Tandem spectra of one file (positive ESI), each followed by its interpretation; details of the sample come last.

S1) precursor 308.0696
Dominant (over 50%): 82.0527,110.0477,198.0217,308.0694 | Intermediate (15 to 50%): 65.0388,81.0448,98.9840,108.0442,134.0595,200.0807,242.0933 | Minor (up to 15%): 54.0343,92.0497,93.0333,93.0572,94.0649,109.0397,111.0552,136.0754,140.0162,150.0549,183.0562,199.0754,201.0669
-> By mass alone: 136.0754 C8H10NO+, 111.0552 C5H7N2O+, 109.0397 C5H5N2O+, 108.0442 C6H6NO+, 94.0649 C6H8N+, 93.0333 C6H5O+, 81.0448 C4H5N2+, 65.0388 C5H5+, 54.0343 C3H4N+. No confident formula. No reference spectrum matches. Eluted at 11.2 min.

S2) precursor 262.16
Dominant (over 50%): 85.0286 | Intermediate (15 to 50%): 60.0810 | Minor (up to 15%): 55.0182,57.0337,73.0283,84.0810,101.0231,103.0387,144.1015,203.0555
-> By mass alone: 85.0286 C4H5O2+, 60.0810 C3H10N+. No confident formula. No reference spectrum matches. Eluted at 10.7 min.

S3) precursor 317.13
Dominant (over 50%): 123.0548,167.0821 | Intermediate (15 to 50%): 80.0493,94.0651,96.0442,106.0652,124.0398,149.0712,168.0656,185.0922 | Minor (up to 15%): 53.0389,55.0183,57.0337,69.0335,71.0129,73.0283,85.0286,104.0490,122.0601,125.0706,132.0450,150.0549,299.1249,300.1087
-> By mass alone: 123.0548 C6H7N2O+, 122.0601 C7H8NO+, 106.0652 C7H8N+, 96.0442 C5H6NO+, 94.0651 C6H8N+, 85.0286 C4H5O2+, 80.0493 C5H6N+, 57.0337 C3H5O+. No confident formula. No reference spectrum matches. Eluted at 10.8 min.

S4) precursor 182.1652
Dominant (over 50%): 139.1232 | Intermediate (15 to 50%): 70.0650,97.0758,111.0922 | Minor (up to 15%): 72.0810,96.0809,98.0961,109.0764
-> By mass alone: 139.1232 C8H15N2+, 98.0961 C6H12N+, 97.0758 C5H9N2+, 96.0809 C6H10N+, 70.0650 C4H8N+. No confident formula. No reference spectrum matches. Eluted at 11.0 min.

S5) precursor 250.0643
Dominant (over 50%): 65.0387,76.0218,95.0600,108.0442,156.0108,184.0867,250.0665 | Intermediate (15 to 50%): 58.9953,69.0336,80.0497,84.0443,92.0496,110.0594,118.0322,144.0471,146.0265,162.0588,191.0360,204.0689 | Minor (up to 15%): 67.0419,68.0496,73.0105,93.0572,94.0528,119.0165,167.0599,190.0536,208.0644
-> By mass alone: 108.0442 C6H6NO+, 95.0600 C5H7N2+, 92.0496 C6H6N+, 84.0443 C4H6NO+, 80.0497 C5H6N+, 69.0336 C4H5O+, 68.0496 C4H6N+, 65.0387 C5H5+. No confident formula. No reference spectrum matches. Eluted at 10.7 min.

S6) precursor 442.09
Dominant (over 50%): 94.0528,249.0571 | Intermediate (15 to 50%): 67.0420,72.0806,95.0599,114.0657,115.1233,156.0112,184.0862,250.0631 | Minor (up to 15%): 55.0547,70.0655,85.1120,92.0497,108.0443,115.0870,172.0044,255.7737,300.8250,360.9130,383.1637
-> By mass alone: 115.1233 C6H15N2+, 114.0657 C4H8N3O+, 108.0443 C6H6NO+, 95.0599 C5H7N2+, 72.0806 C4H10N+, 70.0655 C4H8N+. No confident formula. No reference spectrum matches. Eluted at 10.2 min.

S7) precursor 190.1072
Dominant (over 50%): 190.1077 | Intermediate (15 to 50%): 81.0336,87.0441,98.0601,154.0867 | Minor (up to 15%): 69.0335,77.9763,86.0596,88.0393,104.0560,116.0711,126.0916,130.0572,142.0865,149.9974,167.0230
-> By mass alone: 142.0865 C7H12NO2+, 126.0916 C7H12NO+, 116.0711 C5H10NO2+, 98.0601 C5H8NO+, 88.0393 C3H6NO2+, 87.0441 C4H7O2+, 86.0596 C4H8NO+, 69.0335 C4H5O+. No confident formula. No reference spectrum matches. Eluted at 11.1 min.

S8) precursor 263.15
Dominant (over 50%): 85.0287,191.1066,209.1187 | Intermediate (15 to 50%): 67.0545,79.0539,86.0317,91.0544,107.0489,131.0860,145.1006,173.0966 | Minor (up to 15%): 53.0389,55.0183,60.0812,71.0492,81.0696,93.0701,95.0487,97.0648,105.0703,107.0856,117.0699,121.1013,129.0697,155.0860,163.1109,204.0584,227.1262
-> By mass alone: 129.0697 C10H9+, 117.0699 C9H9+, 107.0856 C8H11+, 97.0648 C6H9O+, 85.0287 C4H5O2+, 81.0696 C6H9+, 79.0539 C6H7+, 67.0545 C5H7+, 60.0812 C3H10N+, 55.0183 C3H3O+, 53.0389 C4H5+. No confident formula. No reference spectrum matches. Eluted at 10.7 min.

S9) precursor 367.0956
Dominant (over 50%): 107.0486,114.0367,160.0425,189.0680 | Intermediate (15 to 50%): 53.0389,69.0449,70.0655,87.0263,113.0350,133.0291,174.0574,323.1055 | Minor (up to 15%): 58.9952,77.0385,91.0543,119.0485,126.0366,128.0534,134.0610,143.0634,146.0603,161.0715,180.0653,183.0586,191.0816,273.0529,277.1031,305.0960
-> By mass alone: 91.0543 C7H7+, 77.0385 C6H5+, 70.0655 C4H8N+, 69.0449 C3H5N2+, 53.0389 C4H5+. No confident formula. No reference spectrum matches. Eluted at 11.2 min.

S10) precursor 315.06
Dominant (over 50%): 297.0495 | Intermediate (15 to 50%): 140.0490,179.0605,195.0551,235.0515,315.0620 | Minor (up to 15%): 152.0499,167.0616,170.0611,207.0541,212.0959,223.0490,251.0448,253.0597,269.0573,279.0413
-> By mass alone: 152.0499 C11H6N+. No confident formula. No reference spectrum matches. Eluted at 10.6 min.

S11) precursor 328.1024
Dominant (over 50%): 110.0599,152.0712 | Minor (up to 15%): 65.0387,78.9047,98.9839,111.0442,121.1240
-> By mass alone: 111.0442 C6H7O2+, 110.0599 C6H8NO+, 65.0387 C5H5+. No confident formula. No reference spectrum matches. Eluted at 10.9 min.

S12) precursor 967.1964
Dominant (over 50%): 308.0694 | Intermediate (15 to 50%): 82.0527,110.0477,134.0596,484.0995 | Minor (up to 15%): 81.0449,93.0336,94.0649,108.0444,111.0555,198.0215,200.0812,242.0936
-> By mass alone: 134.0596 C8H8NO+, 108.0444 C6H6NO+, 81.0449 C4H5N2+. No confident formula. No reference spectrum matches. Eluted at 11.2 min.

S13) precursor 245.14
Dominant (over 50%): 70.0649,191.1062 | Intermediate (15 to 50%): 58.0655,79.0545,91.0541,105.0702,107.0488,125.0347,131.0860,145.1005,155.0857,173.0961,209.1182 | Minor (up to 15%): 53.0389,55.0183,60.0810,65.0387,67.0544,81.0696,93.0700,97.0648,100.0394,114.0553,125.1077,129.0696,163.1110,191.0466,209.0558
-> By mass alone: 125.1077 C7H13N2+, 97.0648 C6H9O+, 93.0700 C7H9+, 81.0696 C6H9+, 79.0545 C6H7+, 70.0649 C4H8N+, 67.0544 C5H7+, 65.0387 C5H5+, 60.0810 C3H10N+, 58.0655 C3H8N+, 55.0183 C3H3O+, 53.0389 C4H5+. No confident formula. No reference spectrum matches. Eluted at 10.7 min.

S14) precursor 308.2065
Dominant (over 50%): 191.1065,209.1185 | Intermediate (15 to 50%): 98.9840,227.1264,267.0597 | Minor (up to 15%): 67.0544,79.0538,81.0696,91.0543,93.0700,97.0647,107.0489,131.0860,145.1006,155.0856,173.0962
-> By mass alone: 107.0489 C7H7O+, 97.0647 C6H9O+, 91.0543 C7H7+, 79.0538 C6H7+. No confident formula. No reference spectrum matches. Eluted at 10.7 min.

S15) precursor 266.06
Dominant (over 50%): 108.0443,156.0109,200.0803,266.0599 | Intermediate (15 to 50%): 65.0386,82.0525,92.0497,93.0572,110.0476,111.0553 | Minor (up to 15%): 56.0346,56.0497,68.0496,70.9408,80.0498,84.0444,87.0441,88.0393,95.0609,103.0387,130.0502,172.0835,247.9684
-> By mass alone: 111.0553 C5H7N2O+, 108.0443 C6H6NO+, 92.0497 C6H6N+, 88.0393 C3H6NO2+, 87.0441 C4H7O2+, 84.0444 C4H6NO+, 80.0498 C5H6N+, 68.0496 C4H6N+, 65.0386 C5H5+, 56.0497 C3H6N+. No confident formula. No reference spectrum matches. Eluted at 11.1 min.

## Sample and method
Source: Homo sapiens
Acquired on: Q Exactive
Study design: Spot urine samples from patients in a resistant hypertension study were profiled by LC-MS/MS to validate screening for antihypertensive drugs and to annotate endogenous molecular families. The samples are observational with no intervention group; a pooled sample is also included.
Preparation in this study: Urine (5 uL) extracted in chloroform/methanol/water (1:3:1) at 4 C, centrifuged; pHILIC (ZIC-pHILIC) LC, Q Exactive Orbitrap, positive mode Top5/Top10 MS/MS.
Method: pHILIC, Q Exactive, positive mode MS/MS
Clinical group: resistant hypertension patients
Smoking: NonSmoker
Extract: chloroform/methanol/water (1:3:1)
Material: urine
Project: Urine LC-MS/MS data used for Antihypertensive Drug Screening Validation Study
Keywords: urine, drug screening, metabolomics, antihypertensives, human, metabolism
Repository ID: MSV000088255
